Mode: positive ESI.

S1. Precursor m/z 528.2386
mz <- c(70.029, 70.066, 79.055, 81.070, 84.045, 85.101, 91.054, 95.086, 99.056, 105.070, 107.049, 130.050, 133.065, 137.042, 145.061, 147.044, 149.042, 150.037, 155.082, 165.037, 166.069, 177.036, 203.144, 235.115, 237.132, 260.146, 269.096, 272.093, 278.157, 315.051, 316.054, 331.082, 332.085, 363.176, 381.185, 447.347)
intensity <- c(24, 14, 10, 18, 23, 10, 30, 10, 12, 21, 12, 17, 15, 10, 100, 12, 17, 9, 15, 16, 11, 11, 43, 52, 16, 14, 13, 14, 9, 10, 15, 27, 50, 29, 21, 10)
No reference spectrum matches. Formula: undetermined. Fragments with one fitting formula: 155.082 C7H11N2O2+, 145.061 C5H9N2O3+, 130.050 C5H8NO3+, 107.049 C7H7O+, 105.070 C8H9+, 99.056 C4H7N2O+, 95.086 C7H11+, 91.054 C7H7+, 85.101 C6H13+, 84.045 C4H6NO+, 81.070 C6H9+, 79.055 C6H7+, 70.066 C4H8N+, 70.029 C3H4NO+. It comes off at 574 s.

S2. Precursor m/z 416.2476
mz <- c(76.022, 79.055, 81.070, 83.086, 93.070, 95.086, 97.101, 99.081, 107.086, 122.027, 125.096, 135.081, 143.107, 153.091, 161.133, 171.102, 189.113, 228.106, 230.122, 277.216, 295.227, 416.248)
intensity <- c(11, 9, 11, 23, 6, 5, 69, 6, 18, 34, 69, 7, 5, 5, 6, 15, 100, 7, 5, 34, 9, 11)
ann <- c("C2H6NS+", "C6H7+", "C6H9+", "C6H11+", "C7H9+", "C7H11+", "C7H13+", "C6H11O+", "C8H11+", "C3H8NO2S+", "C8H13O+", "C9H11O+", "C8H15O2+", "C9H13O2+", "C12H17+", "C9H15O3+", "C9H17O4+", "C11H18NO2S+ (C10H20O3 lost)", "C11H20NO2S+ (C10H18O3 lost)", "C18H29O2+ (C3H9NO3S lost)", "C18H31O3+ (C3H7NO2S lost)", "C21H38NO5S+ precursor")
Ion C21H38NO5S+, likely [M+H]+ of C21H37NO5S; structure open. (p = 0.71). It comes off at 575 s.
Candidates for C21H37NO5S [M+H]+, with the chance of each: CCCCCC=CC(CC(=O)CCCCCCCC(=O)O)SCC(N)C(=O)O (in silico): 15%; other: 85%

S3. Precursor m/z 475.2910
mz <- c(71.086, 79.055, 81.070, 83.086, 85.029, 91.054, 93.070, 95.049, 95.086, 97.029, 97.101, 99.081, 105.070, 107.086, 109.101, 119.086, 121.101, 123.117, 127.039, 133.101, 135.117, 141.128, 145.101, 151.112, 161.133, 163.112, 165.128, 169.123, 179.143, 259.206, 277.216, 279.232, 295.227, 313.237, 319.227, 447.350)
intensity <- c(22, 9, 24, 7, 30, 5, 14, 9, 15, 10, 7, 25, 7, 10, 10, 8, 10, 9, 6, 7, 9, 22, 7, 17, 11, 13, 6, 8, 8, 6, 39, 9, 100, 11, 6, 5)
ann <- c("C5H11+", "C6H7+", "C6H9+", "C6H11+", "C4H5O2+", "C7H7+", "C7H9+", "C6H7O+", "C7H11+", "C5H5O2+", "C7H13+", "C6H11O+", "C8H9+", "C8H11+", "C8H13+", "C9H11+", "C9H13+", "C9H15+", "C6H7O3+", "C10H13+", "C10H15+", "C9H17O+", "C11H13+", "C10H15O+", "C12H17+", "C11H15O+", "C11H17O+", "C10H17O2+", "C12H19O+", "C18H27O+", "C18H29O2+ (C6H14O7 lost)", "C18H31O2+ (C6H12O7 lost)", "C18H31O3+ (C6H12O6 lost)", "C18H33O4+ (C6H10O5 lost)", NA, NA)
Tentative composition C24H43O9+. (p = 0.76). It comes off at 577 s.

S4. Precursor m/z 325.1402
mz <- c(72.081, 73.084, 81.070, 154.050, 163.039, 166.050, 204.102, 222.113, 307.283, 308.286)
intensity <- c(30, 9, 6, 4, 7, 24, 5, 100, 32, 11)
ann <- c("C4H10N+", NA, "C6H9+", "C7H8NO3+ (C8H13NO3 lost)", "C9H7O3+ (C6H14N2O3 lost)", "C8H8NO3+ (C7H13NO3 lost)", "C12H14NO2+ (C3H7NO4 lost)", "C12H16NO3+ (C3H5NO3 lost)", NA, NA)
Ion C15H21N2O6+, likely [M+H]+ of C15H20N2O6; structure open. Likely class: Carboxylic acids and derivatives. (p = 0.89). It comes off at 581 s.

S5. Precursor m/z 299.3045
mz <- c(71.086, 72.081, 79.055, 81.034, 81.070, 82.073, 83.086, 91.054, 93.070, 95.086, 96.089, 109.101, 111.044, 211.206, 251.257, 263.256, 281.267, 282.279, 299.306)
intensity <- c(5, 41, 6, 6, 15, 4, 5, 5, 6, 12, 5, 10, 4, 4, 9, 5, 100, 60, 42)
ann <- c("C5H11+", "C4H10N+", "C6H7+", "C5H5O+", "C6H9+", NA, "C6H11+", "C7H7+", "C7H9+", "C7H11+", NA, "C8H13+ (C10H26N2O lost)", NA, "C14H27O+ (C4H12N2 lost)", NA, NA, NA, "C18H36NO+ (NH3 lost)", "C18H39N2O+ precursor")
Composition C18H39N2O+; not identified further. Likely class: Fatty Acyls. (p = 1.00). It comes off at 588 s.

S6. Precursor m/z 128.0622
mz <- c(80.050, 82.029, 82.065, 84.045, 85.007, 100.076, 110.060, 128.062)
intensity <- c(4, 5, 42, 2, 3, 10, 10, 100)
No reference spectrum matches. Formula: undetermined. It comes off at 588 s.

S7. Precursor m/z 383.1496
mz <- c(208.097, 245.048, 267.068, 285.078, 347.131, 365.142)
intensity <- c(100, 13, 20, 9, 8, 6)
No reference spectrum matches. Formula: undetermined. It comes off at 583 s.

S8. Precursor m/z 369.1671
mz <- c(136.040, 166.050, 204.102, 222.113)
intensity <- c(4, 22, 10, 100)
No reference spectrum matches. Formula: undetermined. It comes off at 585 s.

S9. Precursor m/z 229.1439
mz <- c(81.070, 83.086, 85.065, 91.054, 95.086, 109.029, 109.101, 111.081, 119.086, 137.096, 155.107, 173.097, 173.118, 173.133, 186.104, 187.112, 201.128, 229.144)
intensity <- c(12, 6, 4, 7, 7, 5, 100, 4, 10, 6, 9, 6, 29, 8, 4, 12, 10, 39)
ann <- c("C6H9+ (C6H12O4 lost)", "C6H11+ (C6H10O4 lost)", "C5H9O+ (C7H12O3 lost)", "C7H7+ (C5H14O4 lost)", "C7H11+ (C5H10O4 lost)", "C6H5O2+ (C6H16O2 lost)", "C8H13+ (C4H8O4 lost)", "C7H11O+ (C5H10O3 lost)", "C9H11+ (C3H10O4 lost)", "C9H13O+ (C3H8O3 lost)", "C9H15O2+ (C3H6O2 lost)", NA, "C9H17O3+ (C3H4O lost)", NA, NA, NA, NA, "C12H21O4+ precursor")
Ion C12H21O4+, likely [M+H]+ of C12H20O4; structure open. (p = 0.85). It comes off at 574 s.

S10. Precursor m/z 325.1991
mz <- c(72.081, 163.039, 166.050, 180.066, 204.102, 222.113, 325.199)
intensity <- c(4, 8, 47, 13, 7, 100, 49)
Composition C16H30NaO5+; not identified further. A better scan would help confirm this. Much of the strong signal is not assigned to this ion. It comes off at 584 s.

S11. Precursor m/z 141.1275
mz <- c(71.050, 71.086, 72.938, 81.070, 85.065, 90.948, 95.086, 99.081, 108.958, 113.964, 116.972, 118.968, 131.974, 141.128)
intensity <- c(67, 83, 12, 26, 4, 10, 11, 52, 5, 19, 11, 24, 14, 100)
ann <- c("C4H7O+ (C5H10 lost)", "C5H11+ (C4H6O lost)", NA, "C6H9+ (C3H8O lost)", "C5H9O+ (C4H8 lost)", NA, "C7H11+ (C2H6O lost)", "C6H11O+ (C3H6 lost)", NA, NA, NA, NA, NA, "C9H17O+ precursor")
Ion C9H17O+, likely [M+H]+ of C9H16O; structure open. (p = 0.73). It comes off at 588 s.
Candidates for C9H16O [M+H]+, with the chance of each: 1-Nonen-4-one, C=CCC(=O)CCCCC: 10%; other: 90%

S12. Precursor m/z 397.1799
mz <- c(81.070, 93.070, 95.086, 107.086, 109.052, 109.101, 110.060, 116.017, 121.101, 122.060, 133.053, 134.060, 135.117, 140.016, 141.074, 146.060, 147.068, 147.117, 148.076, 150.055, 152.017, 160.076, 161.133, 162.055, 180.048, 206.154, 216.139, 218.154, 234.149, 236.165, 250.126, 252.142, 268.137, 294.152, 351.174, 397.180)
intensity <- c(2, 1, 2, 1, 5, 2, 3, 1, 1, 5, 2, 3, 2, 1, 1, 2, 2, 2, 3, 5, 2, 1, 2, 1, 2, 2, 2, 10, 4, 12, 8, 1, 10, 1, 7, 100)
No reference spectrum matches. Formula candidates: C19H29N2O5S+ (score 0.82, explains 100%). Top candidate: [M+H]+ of C19H28N2O5S. If C19H29N2O5S+: peaks explained: 351.174 C18H27N2O3S+, 294.152 C16H24NO2S+, 268.137 C14H22NO2S+, 252.142 C14H22NOS+, 250.126 C14H20NOS+, 236.165 C14H22NO2+, 234.149 C14H20NO2+, 218.154 C14H20NO+, 216.139 C14H18NO+, 206.154 C13H20NO+, 180.048 C9H10NOS+, 162.055 C9H8NO2+, 161.133 C12H17+, 160.076 C10H10NO+, 152.017 C7H6NOS+, 150.055 C8H8NO2+, 148.076 C9H10NO+, 147.117 C11H15+, 146.060 C9H8NO+, 141.074 C8H13S+, 140.016 C6H6NOS+, 135.117 C10H15+, 134.060 C8H8NO+, 122.060 C7H8NO+, 121.101 C9H13+, 116.017 C4H6NOS+, 110.060 C6H8NO+, 109.101 C8H13+, 107.086 C8H11+, 95.086 C7H11+, 93.070 C7H9+, 81.070 C6H9+. Neutral losses: CH2O2 to 351.174, C5H7NO3 to 268.137. It comes off at 589 s.

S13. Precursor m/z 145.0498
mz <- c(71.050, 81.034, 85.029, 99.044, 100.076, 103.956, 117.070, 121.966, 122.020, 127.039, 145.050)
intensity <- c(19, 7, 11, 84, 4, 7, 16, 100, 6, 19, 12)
ann <- c("C4H7O+ (C2H2O3 lost)", "C5H5O+ (CH2O2 + H2O lost)", "C4H5O2+ (C2H4O2 lost)", "C5H7O2+ (CH2O2 lost)", NA, NA, NA, NA, NA, "C6H7O3+ (H2O lost)", "C6H9O4+ precursor")
Composition C6H9O4+; not identified further. (p = 1.00). It comes off at 583 s.

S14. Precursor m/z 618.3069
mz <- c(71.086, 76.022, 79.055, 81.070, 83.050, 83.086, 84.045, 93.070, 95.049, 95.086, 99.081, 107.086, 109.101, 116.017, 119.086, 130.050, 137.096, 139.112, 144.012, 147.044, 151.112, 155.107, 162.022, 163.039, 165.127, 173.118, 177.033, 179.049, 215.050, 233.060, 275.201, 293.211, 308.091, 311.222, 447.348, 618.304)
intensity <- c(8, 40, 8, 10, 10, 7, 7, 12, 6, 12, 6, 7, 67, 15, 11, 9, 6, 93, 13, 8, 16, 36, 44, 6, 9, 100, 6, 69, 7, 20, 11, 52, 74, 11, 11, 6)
ann <- c("C5H11+", "C2H6NS+", "C6H7+", "C6H9+", "C5H7O+", "C6H11+", "C4H6NO+", "C7H9+", "C6H7O+", "C7H11+", "C6H11O+", "C8H11+", "C8H13+", "C4H6NOS+", "C9H11+", "C5H8NO3+", "C9H13O+", "C9H15O+", "C5H6NO2S+", "C9H7O2+", "C10H15O+", "C9H15O2+", "C5H8NO3S+", "C9H7O3+", "C11H17O+", "C9H17O3+", NA, NA, NA, NA, "C18H27O2+", "C18H29O3+", NA, "C18H31O4+", "C26H45N3O3+•", "C28H48N3O10S+ precursor")
Ion C28H48N3O10S+, likely [M+H]+ of C28H47N3O10S; structure open. Likely class: Carboxylic acids and derivatives. (p = 0.71). It comes off at 583 s.

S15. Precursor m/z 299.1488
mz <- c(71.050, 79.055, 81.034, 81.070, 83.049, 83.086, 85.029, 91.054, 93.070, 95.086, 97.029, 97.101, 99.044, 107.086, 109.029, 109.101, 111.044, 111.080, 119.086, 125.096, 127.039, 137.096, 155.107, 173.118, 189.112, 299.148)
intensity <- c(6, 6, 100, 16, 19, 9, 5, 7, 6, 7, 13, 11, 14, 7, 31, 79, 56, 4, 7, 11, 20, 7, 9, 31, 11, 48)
ann <- c("C4H7O+", "C6H7+", "C5H5O+", "C6H9+", "C5H7O+", "C6H11+", "C4H5O2+", "C7H7+", "C7H9+", "C7H11+", "C5H5O2+", "C7H13+", "C5H7O2+", "C8H11+ (C7H12O6 lost)", "C6H5O2+ (C9H18O4 lost)", "C8H13+ (C7H10O6 lost)", "C6H7O2+ (C9H16O4 lost)", "C7H11O+ (C8H12O5 lost)", "C9H11+ (C6H12O6 lost)", "C8H13O+ (C7H10O5 lost)", "C6H7O3+ (C9H16O3 lost)", "C9H13O+ (C6H10O5 lost)", "C9H15O2+ (C6H8O4 lost)", "C9H17O3+ (C6H6O3 lost)", "C9H17O4+ (C6H6O2 lost)", "C15H23O6+ precursor")
Ion C15H23O6+, likely [M+H]+ of C15H22O6; structure open. A better scan would help confirm this. (p = 0.70). It comes off at 578 s.

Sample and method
Source: Solanum lycopersicum
Instrument: Q Exactive
Study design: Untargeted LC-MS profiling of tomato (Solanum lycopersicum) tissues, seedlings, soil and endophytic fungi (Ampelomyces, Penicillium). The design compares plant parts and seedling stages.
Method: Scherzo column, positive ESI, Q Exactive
Extract: methanol-water (1:1)
Material: Endocarp
Project: Tomato Endophyte Positive Mode
